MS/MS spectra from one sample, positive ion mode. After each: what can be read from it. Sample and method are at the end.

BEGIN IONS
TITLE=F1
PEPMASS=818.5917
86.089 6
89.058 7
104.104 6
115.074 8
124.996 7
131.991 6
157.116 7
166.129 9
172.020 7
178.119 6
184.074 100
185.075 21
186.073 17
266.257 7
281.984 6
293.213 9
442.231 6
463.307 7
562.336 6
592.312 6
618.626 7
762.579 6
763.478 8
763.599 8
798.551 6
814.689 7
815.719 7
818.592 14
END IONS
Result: Likely formula C44H84NO10P ([M+H]+, ion C44H85NO10P+). Observed at 10.3 min.
Peak assignments: 115.074 C6H11O2+; 131.991 C3H2NO5+; 818.592 C44H85NO10P+ (precursor)

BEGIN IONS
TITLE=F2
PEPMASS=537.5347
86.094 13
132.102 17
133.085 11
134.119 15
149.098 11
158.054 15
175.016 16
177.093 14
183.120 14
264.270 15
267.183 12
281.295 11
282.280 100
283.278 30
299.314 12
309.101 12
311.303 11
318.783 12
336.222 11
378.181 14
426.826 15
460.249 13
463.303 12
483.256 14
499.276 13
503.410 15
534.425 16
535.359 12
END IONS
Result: Ion formula C34H69N2O2+; adduct and structure open. This scan alone may not settle the call. Some main peaks are unassigned, so the spectrum may be mixed. Observed at 10.3 min.

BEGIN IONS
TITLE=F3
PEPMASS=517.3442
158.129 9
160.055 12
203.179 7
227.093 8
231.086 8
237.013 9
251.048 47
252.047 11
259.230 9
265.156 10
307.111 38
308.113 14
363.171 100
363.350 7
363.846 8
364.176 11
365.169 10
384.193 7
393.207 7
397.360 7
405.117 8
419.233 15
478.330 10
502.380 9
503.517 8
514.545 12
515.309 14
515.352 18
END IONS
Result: Ion formula C31H50O4P+; adduct and structure open. This scan alone may not settle the call. Observed at 10.4 min.

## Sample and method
Study organism: Homo sapiens
MS platform: maXis
Preparation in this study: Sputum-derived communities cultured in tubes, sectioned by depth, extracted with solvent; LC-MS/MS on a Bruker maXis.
Treatment: tobramycin
Material: sputum culture section
Data set: 3D WinCF Tubes
